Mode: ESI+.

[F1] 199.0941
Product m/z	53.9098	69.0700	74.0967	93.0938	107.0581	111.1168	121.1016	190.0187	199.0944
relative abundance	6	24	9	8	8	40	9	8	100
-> Fragments with one fitting formula: 69.0700 C5H9+. RT 1933 s.

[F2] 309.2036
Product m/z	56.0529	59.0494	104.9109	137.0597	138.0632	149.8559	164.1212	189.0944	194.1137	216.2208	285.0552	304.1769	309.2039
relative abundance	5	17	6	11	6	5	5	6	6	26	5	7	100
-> Fragments with one fitting formula: 59.0494 C3H7O+. RT 1624 s.

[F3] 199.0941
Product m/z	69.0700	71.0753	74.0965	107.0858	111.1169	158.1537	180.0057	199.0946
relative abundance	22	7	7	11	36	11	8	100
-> Fragments with one fitting formula: 69.0700 C5H9+. RT 1781 s.

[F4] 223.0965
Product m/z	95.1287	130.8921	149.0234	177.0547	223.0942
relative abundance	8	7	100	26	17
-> [M+H]+ of C12H14O4; best candidate, uncertain: Diethyl phthalate, CCOC(=O)c1ccccc1C(=O)OCC. Confidence 0.60. RT 1706 s.
Ranked candidates for C12H14O4 [M+H]+: Diethyl phthalate, CCOC(=O)c1ccccc1C(=O)OCC (0.60); Monobutyl phthalate, CCCCOC(=O)c1ccccc1C(=O)O (0.03); something else (0.37)
Peaks: 223.0942 = precursor; 177.0547 = C10H9O3+ (C2H6O lost); 149.0234 = C8H5O3+ (C4H10O lost)

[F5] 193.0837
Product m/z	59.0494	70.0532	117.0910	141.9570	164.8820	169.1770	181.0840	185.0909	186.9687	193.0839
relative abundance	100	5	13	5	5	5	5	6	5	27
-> Fragments with one fitting formula: 117.0910 C6H13O2+, 59.0494 C3H7O+. RT 1969 s.

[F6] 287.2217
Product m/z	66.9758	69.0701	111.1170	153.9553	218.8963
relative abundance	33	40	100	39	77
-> Likely 2,2,4-Trimethyl-1,3-pentadienol diisobutyrate, CC(C)C(=O)OCC(C)(C)C(OC(=O)C(C)C)C(C)C (C16H30O4, [M+H]+). RT 1969 s.

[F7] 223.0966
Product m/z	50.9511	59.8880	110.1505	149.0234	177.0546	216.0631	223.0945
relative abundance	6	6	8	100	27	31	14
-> [M+H]+ of C12H14O4; best candidate, uncertain: Diethyl phthalate, CCOC(=O)c1ccccc1C(=O)OCC. Confidence 0.61. RT 1751 s.
Ranked candidates for C12H14O4 [M+H]+: Diethyl phthalate, CCOC(=O)c1ccccc1C(=O)OCC (0.61); Monobutyl phthalate, CCCCOC(=O)c1ccccc1C(=O)O (0.03); something else (0.36)
Peaks: 223.0945 = precursor; 177.0546 = C10H9O3+ (C2H6O lost); 149.0234 = C8H5O3+ (C4H10O lost)

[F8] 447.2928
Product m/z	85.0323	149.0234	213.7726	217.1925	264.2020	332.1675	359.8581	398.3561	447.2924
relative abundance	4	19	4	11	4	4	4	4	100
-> Formula candidates: C21H44NaO8+ (38% of fragment height). RT 1760 s.

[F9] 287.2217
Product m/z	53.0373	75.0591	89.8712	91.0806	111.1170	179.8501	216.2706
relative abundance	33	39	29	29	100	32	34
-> Ion formula probably C16H31O4+. RT 1751 s.

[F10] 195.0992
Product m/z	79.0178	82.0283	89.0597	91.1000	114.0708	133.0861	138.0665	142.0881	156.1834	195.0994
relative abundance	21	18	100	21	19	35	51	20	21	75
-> Fragments with one fitting formula: 138.0665 C6H8N3O+, 133.0861 C6H13O3+, 89.0597 C4H9O2+. Commonly read as 133.0861 (polyethylene glycol unit), 89.0597 (polyethylene glycol unit), though other structures fit. RT 1699 s.

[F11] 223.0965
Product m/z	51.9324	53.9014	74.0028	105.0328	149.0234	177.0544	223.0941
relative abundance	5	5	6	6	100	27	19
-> [M+H]+ of C12H14O4; best candidate, uncertain: Diethyl phthalate, CCOC(=O)c1ccccc1C(=O)OCC. Confidence 0.61. RT 1620 s.
Ranked candidates for C12H14O4 [M+H]+: Diethyl phthalate, CCOC(=O)c1ccccc1C(=O)OCC (0.61); Monobutyl phthalate, CCCCOC(=O)c1ccccc1C(=O)O (0.03); something else (0.36)
Peaks: 223.0941 = precursor; 177.0544 = C10H9O3+ (C2H6O lost); 149.0234 = C8H5O3+ (C4H10O lost); 105.0328 = C7H5O+

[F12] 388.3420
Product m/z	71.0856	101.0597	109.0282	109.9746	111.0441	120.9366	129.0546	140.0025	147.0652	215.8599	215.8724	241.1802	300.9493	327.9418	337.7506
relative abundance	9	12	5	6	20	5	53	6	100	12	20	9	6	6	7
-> Likely Di(2-ethylhexyl) adipate, CCCCC(CC)COC(=O)CCCCC(=O)OCC(CC)CCCC (C22H42O4, [M+NH4]+). Likely class: Fatty Acyls. Confidence 0.90. RT 1708 s.
Ranked candidates for C22H42O4 [M+NH4]+: Di(2-ethylhexyl) adipate, CCCCC(CC)COC(=O)CCCCC(=O)OCC(CC)CCCC (0.90); something else (0.10)
Peaks: 147.0652 = C6H11O4+; 129.0546 = C6H9O3+; 111.0441 = C6H7O2+; 109.0282 = C6H5O2+; 101.0597 = C5H9O2+; 71.0856 = C5H11+

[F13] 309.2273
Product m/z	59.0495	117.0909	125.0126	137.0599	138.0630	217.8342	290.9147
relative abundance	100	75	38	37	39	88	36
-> Likely PPG (5), CC(O)COC(C)COC(C)COC(C)COC(C)CO (C15H32O6, [M+H]+). Confidence 0.72. RT 1602 s.
Ranked candidates for C15H32O6 [M+H]+: PPG (5), CC(O)COC(C)COC(C)COC(C)COC(C)CO (0.72); something else (0.28)
Peaks: 137.0599 = C8H9O2+; 117.0909 = C6H13O2+; 59.0495 = C3H7O+

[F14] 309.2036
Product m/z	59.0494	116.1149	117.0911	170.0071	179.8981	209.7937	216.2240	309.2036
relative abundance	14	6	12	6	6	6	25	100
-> Fragments with one fitting formula: 117.0911 C6H13O2+, 59.0494 C3H7O+. RT 1842 s.

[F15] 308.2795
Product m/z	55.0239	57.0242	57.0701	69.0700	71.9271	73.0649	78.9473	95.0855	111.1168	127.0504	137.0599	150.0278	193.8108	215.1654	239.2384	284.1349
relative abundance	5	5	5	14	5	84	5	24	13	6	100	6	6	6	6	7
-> Fragments with one fitting formula: 95.0855 C7H11+, 73.0649 C4H9O+, 69.0700 C5H9+, 57.0701 C4H9+. RT 1628 s.

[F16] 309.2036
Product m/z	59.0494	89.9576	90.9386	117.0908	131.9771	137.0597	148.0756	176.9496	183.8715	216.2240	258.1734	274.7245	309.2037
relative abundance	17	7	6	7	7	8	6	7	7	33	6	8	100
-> Composition C16H30NaO4+; not identified further. Another ion of the same compound would help confirm this. RT 1777 s.

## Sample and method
Method: laboratory 24
Run type: pooled QC
Study: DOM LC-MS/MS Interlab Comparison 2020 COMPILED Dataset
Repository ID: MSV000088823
